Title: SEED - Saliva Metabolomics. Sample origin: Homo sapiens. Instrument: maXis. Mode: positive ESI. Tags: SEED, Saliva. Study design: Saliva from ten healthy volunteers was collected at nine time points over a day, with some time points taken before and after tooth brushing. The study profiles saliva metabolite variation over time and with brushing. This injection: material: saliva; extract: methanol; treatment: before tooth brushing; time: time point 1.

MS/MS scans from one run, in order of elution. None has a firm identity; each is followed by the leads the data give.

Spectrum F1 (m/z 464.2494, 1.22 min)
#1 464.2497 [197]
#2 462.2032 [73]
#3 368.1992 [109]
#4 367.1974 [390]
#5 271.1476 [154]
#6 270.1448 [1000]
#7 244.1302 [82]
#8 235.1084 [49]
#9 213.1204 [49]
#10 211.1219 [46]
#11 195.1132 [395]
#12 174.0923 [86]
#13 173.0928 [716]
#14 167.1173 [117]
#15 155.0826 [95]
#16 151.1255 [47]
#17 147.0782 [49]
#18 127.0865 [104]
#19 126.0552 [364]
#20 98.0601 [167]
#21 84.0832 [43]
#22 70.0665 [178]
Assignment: Likely O=C(O)CNC(=O)C1CCCN1C(=O)C1CCCN1C(=O)C1CCCN1C(=O)C1CCCN1 or a close isomer (C22H33N5O6, [M+H]+). Likely class: Polypeptides.
Candidates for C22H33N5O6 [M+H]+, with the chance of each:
O=C(O)CNC(=O)C1CCCN1C(=O)C1CCCN1C(=O)C1CCCN1C(=O)C1CCCN1 (72%)
not listed (28%)
Assigned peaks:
98.0601 C5H8NO+
126.0552 C6H8NO2+
127.0865 C6H11N2O+
155.0826 C7H11N2O2+
167.1173 C7H13N5+•
173.0928 C7H13N2O3+
174.0923 C11H12NO+
195.1132 C10H15N2O2+
213.1204 C5H17N4O5+
235.1084 C12H15N2O3+
244.1302 C10H18N3O4+
270.1448 C12H20N3O4+
367.1974 C17H27N4O5+ (C5H7NO lost)
464.2497 C22H34N5O6+ precursor

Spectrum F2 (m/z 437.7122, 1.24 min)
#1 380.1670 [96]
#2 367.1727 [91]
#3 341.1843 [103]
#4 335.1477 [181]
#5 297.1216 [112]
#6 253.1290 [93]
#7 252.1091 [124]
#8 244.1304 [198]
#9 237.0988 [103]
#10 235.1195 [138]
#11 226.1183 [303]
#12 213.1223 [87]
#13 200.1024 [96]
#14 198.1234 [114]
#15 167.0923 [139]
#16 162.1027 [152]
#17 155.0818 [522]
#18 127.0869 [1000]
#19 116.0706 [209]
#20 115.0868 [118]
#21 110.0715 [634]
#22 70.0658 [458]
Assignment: Low-mass fragments fit 162.1027 C9H12N3+, 155.0818 C7H11N2O2+, 127.0869 C6H11N2O+, 116.0706 C5H10NO2+, 115.0868 C5H11N2O+, 110.0715 C5H8N3+, 70.0658 C4H8N+.

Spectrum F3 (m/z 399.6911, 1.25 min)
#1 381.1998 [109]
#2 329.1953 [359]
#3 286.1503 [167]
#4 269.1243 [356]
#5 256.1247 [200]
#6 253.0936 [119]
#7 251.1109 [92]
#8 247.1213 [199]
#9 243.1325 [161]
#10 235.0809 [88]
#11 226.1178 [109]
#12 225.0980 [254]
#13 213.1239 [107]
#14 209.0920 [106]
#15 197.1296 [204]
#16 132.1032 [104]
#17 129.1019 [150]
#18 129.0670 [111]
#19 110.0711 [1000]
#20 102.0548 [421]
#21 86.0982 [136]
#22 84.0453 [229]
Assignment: Low-mass fragments fit 110.0711 C5H8N3+, 102.0548 C4H8NO2+, 84.0453 C4H6NO+.
